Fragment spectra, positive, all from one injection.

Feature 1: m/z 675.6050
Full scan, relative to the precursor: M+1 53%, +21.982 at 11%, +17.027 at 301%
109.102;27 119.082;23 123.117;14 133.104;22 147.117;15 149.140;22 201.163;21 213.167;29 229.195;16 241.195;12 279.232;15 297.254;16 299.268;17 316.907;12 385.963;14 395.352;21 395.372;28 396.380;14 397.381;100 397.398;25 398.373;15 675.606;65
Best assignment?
Composition C47H79O2+; not identified further. This ion alone may not settle the call. Eluted at 531 s. Energy setting: 20.

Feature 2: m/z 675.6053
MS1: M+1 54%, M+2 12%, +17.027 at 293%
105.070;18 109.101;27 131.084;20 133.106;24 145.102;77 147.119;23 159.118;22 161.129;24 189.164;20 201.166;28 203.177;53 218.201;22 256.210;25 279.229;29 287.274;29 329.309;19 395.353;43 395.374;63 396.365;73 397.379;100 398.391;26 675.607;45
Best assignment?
Composition C47H79O2+; not identified further. This ion alone may not settle the call. Much of the strong signal is not assigned to this ion. Eluted at 532 s. Energy setting: 20.

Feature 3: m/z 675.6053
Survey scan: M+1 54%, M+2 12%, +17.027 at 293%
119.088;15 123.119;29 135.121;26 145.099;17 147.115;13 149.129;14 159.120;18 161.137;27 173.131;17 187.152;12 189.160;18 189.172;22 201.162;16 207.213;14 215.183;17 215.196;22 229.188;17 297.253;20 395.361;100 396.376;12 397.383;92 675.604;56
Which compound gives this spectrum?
Best ion formula, uncertain: C47H79O2+. Much of the strong signal is not assigned to this ion. Eluted at 532 s. Energy setting: 20.

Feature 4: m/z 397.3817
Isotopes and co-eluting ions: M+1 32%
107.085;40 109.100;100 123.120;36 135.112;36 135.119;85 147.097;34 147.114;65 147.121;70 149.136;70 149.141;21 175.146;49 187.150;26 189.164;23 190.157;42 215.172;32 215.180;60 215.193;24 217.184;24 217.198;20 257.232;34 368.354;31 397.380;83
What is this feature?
Composition C29H49+; not identified further. May be an in-source fragment. Much of the strong signal is not assigned to this ion. Eluted at 533 s. Energy setting: 20.

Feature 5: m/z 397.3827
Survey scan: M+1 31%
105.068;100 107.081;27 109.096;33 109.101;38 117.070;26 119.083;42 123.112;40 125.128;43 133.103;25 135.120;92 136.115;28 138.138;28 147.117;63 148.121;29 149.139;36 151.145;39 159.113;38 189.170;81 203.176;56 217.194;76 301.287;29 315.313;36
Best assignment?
Best ion formula, uncertain: C29H49+. May be an in-source fragment. Much of the strong signal is not assigned to this ion. Eluted at 533 s. Energy setting: 20.

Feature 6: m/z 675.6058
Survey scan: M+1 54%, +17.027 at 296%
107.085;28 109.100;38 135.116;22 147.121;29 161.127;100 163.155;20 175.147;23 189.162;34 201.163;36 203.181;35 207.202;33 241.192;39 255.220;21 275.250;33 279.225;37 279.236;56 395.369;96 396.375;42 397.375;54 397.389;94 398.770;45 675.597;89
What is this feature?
Small ions: 163.155 C6H19N4O+. No formula scored well. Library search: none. Eluted at 534 s. Energy setting: 20.

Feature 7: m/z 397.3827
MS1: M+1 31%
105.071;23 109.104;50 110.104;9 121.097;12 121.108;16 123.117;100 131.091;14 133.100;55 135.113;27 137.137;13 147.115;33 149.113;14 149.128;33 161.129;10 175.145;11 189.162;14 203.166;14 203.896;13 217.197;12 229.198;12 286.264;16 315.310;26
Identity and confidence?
Composition C29H49+; not identified further. May be an in-source fragment. Eluted at 534 s. Energy setting: 20.

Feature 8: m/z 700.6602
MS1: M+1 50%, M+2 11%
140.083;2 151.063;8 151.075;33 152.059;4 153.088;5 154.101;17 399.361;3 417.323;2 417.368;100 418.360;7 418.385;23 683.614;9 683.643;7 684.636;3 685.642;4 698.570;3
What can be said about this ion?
Composition C46H86NO3+; not identified further. A better scan would help confirm this. Much of the strong signal is not assigned to this ion. Eluted at 534 s. Energy setting: 20.

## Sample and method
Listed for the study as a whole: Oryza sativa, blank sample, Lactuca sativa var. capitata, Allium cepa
Mass spectrometer: Waters Xevo G2 Q-Tof
Sample metadata: tissue: pericarp; organism: Cucurbita pepo var. melopepo
Dataset: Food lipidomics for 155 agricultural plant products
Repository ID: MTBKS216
